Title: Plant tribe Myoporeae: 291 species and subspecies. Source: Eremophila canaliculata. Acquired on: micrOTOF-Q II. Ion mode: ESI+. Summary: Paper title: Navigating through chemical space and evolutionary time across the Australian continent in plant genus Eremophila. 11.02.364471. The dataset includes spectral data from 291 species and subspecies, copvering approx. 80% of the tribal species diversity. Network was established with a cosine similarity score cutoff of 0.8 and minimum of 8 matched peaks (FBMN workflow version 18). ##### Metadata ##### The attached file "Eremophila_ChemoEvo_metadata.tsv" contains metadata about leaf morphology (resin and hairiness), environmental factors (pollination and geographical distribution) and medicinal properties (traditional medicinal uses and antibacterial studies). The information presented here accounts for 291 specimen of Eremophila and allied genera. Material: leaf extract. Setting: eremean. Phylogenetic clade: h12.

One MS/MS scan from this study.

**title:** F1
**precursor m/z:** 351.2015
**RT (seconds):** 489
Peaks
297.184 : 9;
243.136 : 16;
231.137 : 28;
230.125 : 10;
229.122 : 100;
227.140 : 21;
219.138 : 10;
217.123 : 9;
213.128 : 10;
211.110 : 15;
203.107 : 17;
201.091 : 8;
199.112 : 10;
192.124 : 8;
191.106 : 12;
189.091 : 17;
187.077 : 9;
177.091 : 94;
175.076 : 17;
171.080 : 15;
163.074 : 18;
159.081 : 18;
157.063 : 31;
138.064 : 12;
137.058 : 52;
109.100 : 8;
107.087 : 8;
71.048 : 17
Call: Ion formula probably C16H31O8+. Another ion of the same compound would help confirm this. (p = 0.57).
Peak assignments: m/z 71.048 C4H7O+ | m/z 107.087 C8H11+ | m/z 109.100 C8H13+ | m/z 137.058 C8H9O2+ | m/z 159.081 C11H11O+ (loss of C5H20O7) | m/z 163.074 C10H11O2+ (loss of C6H20O6) | m/z 171.080 C12H11O+ (loss of C4H20O7) | m/z 175.076 C11H11O2+ (loss of C5H20O6) | m/z 177.091 C11H13O2+ (loss of C5H18O6) | m/z 187.077 C12H11O2+ (loss of C4H20O6) | m/z 189.091 C12H13O2+ (loss of C4H18O6) | m/z 191.106 C12H15O2+ (loss of C4H16O6) | m/z 203.107 C13H15O2+ (loss of C3H16O6) | m/z 217.123 C14H17O2+ (loss of C2H14O6) | m/z 219.138 C14H19O2+ (loss of C2H12O6) | m/z 231.137 C15H19O2+ (loss of CH12O6)
